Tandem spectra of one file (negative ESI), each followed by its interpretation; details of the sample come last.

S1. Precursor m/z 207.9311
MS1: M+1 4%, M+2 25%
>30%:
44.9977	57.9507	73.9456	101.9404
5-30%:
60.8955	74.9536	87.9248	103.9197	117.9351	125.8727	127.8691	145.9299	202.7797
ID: Likely inorganic or metal-containing ion. Confidence 0.80. Observed at 7.7 min. CE 35.

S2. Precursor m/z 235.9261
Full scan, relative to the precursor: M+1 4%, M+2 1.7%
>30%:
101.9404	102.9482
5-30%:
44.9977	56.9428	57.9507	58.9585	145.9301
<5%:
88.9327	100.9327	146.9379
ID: Likely inorganic or metal-containing ion. Confidence 0.80. Observed at 7.7 min. CE 35.

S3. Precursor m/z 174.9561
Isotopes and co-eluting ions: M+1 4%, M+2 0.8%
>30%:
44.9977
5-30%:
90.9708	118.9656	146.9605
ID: Likely inorganic or metal-containing ion. Confidence 0.80. Observed at 7.7 min. CE 35.

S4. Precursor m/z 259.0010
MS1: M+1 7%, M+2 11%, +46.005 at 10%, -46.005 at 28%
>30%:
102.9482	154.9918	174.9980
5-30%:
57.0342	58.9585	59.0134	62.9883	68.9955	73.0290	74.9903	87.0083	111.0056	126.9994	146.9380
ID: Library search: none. Formula: undetermined. Observed at 7.7 min. CE 35.

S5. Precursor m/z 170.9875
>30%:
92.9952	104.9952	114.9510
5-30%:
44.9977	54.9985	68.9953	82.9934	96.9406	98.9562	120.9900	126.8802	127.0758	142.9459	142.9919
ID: Best ion formula, uncertain: C5F5O-. This spectrum alone may not be enough to confirm it. Confidence 0.68. The spectrum may be mixed. Observed at 7.7 min. CE 35.
Fragment ions: 54.9985 = C3F-; 68.9953 = CF3-; 82.9934 = C4FO-; 92.9952 = C3F3-; 104.9952 = C4F3-; 120.9900 = C4F3O-; 142.9919 = C4F5-

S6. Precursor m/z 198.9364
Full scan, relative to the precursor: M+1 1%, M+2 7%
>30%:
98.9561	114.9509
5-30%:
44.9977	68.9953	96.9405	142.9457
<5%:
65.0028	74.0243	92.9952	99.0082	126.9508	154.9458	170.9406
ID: Likely inorganic or metal-containing ion. Confidence 0.80. Observed at 7.7 min. CE 35.

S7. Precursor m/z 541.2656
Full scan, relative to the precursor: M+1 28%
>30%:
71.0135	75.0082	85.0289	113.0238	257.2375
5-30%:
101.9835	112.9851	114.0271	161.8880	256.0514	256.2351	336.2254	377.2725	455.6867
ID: Best ion formula, uncertain: C27H41O11-. Confidence 0.73. Observed at 7.7 min. CE 35.
Fragment ions: 71.0135 = C3H3O2-; 75.0082 = C2H3O3-; 85.0289 = C4H5O2-; 113.0238 = C5H5O3-

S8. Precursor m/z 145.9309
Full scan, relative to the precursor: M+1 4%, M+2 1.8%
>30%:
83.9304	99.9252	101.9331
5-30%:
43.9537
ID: Likely inorganic or metal-containing ion. Confidence 0.80. Observed at 7.7 min. CE 35.

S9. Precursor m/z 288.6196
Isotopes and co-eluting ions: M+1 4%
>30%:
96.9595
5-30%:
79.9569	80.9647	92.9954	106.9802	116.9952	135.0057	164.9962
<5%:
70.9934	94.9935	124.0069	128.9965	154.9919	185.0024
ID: Likely inorganic or metal-containing ion. Confidence 0.80. Observed at 7.7 min. CE 35.

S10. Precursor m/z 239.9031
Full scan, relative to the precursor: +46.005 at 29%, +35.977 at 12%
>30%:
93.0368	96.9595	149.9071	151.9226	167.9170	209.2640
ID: Likely inorganic or metal-containing ion. Confidence 0.80. Observed at 7.7 min. CE 35.

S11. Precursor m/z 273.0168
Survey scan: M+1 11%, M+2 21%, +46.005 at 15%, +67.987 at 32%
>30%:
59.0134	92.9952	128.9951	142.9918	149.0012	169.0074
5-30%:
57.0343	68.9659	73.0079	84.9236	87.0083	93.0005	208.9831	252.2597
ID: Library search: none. Formula: undetermined. Observed at 7.7 min. CE 35.

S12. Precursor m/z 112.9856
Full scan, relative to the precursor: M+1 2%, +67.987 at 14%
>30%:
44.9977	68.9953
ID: Likely Trifluoroacetic acid, O=C(O)C(F)(F)F (C2HF3O2, [M-H]-). Likely class: Carboxylic acids and derivatives. Confidence 0.81. Observed at 7.7 min. CE 35.
Structure candidates for C2HF3O2 [M-H]-, most likely first: Trifluoroacetic acid, O=C(O)C(F)(F)F, p=81%; none of these, p=19%
Fragment ions: 68.9953 = CF3-

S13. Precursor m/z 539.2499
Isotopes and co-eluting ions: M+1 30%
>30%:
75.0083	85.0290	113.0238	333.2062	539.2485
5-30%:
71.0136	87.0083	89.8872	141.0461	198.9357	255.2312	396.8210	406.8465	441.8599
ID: Best ion formula, uncertain: C27H39O11-. Confidence 0.77. Observed at 7.7 min. CE 35.
Fragment ions: 71.0136 = C3H3O2-; 75.0083 = C2H3O3-; 85.0290 = C4H5O2-; 87.0083 = C3H3O3-; 113.0238 = C5H5O3-; 255.2312 = C16H31O2-; 333.2062 = C20H29O4-; 539.2485 = C27H39O11- (precursor)

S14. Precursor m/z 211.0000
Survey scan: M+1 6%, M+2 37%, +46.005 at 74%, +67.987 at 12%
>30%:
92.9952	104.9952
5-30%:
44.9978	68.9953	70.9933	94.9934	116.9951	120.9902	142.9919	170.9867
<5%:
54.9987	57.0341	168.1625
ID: Best ion formula, uncertain: C5H2F7O-. Confidence 0.86. Observed at 7.7 min. CE 35.
Fragment ions: 54.9987 = C3F-; 68.9953 = CF3-; 92.9952 = C3F3-; 104.9952 = C4F3-; 142.9919 = C4F5-

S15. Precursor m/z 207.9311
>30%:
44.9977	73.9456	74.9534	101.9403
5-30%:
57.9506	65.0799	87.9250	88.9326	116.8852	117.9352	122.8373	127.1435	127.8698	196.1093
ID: Likely inorganic or metal-containing ion. Confidence 0.80. Observed at 7.7 min. CE 35.

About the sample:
Sample origin: Homo sapiens
Mass spectrometer: Thermo Orbitrap Fusion Lumos Tribrid
Preparation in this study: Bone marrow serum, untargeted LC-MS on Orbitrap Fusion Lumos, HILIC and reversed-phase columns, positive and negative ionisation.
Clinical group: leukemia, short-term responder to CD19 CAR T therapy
Method: reversed-phase negative
Material: bone marrow serum
Treatment: CD19 CAR T cell therapy
Time: day 28 after CAR T infusion
Title: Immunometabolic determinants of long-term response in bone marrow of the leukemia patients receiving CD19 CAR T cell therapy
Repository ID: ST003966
